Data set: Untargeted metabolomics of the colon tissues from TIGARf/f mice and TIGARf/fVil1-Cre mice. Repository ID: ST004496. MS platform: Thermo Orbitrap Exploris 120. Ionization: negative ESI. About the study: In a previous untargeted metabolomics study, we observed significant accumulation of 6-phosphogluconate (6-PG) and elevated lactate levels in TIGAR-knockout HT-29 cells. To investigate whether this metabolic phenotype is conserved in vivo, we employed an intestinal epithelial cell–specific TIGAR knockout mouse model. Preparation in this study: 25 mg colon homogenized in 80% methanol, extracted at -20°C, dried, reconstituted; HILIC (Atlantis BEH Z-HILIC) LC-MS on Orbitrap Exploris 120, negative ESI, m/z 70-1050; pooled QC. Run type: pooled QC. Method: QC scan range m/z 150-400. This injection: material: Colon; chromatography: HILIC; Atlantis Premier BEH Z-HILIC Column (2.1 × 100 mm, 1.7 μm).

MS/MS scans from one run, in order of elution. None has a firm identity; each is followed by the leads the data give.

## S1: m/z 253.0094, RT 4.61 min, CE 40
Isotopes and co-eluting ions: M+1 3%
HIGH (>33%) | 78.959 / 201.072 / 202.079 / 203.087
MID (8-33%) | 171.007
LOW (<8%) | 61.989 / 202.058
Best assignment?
Tentative composition C5H11NaO8P-. This ion alone may not settle the call. Some main peaks are unassigned, so the spectrum may be mixed.

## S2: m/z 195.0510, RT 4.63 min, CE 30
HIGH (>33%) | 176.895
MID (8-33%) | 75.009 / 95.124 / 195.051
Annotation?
Tentative composition C6H11O7-. The spectrum may be mixed.

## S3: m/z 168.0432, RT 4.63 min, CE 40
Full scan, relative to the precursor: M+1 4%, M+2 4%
HIGH (>33%) | 78.959 [O3P- (C4H11NO lost)]
MID (8-33%) | 58.360 / 81.337 / 83.772
Identity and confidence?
Tentative composition C4H11NO4P-. May be an in-source fragment.

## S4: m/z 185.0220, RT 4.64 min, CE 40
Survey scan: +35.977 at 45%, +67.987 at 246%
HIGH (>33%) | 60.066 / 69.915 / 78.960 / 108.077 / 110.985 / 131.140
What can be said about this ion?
Tentative composition C4H10O6P-.

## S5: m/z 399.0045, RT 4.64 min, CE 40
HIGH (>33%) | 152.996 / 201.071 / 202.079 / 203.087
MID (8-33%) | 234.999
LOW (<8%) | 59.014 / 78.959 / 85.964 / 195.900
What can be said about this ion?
Ranked ion formulas (unconfirmed): C17H13Cl2O7- (86% of fragment height). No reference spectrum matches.

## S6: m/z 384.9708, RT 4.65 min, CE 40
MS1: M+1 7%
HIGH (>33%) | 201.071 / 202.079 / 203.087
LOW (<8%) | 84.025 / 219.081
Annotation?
Ranked ion formulas (unconfirmed): C16H11Cl2O5S- (89% of fragment height). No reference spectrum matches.

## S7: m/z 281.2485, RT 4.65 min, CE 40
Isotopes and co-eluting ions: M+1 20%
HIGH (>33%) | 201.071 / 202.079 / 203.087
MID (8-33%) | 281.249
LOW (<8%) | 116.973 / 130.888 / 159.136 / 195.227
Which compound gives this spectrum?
Ion formula C18H33O2-; adduct and structure open. Some main peaks are unassigned, so the spectrum may be mixed.

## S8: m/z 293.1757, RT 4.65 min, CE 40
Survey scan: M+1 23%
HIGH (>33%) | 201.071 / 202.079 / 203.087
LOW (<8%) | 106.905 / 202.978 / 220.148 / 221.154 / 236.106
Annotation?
Tentative composition C17H25O4-. Some main peaks are unassigned, so the spectrum may be mixed.

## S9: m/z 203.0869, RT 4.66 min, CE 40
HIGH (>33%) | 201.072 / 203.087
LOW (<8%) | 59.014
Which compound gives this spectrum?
Tentative composition C16H11-. The spectrum may be mixed.

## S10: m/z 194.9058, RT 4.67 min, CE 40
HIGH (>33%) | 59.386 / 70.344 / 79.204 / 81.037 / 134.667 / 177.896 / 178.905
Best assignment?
Reads as inorganic or metal-containing ion. This scan alone may not settle the call.

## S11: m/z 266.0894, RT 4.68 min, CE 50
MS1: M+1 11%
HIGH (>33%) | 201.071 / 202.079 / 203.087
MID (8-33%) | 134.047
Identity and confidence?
Tentative composition C10H12N5O4-. Some main peaks are unassigned, so the spectrum may be mixed.

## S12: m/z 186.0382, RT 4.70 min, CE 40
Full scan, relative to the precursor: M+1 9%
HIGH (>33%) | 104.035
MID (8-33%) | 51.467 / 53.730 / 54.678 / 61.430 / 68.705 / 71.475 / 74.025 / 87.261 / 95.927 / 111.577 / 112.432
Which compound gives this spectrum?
Ion formula C5H9NNaO5-; adduct and structure open. This ion alone may not settle the call. Some main peaks are unassigned, so the spectrum may be mixed.

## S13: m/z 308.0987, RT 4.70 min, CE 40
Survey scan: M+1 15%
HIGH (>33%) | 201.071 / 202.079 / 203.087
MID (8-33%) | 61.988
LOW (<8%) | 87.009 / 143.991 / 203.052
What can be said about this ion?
Tentative composition C11H18NO9-. Some main peaks are unassigned, so the spectrum may be mixed.

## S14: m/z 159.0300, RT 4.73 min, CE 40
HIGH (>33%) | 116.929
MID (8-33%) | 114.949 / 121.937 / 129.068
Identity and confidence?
Tentative composition C6H7O5-. This ion alone may not settle the call. Some main peaks are unassigned, so the spectrum may be mixed. The spectrum may be mixed.

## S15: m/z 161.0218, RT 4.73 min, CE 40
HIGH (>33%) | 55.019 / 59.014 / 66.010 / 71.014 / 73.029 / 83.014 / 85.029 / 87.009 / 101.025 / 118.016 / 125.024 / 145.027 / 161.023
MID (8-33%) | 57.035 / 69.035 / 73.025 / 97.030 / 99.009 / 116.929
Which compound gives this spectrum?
Losses from the precursor: HNCO to 118.016. No confident formula. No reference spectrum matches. The spectrum may be mixed.

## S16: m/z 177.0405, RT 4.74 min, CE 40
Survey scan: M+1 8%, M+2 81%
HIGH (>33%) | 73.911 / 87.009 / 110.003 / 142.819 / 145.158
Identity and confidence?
C6H9O6-; most likely C6H10O6 as [M-H]-. No structure assigned. Some main peaks are unassigned, so the spectrum may be mixed.
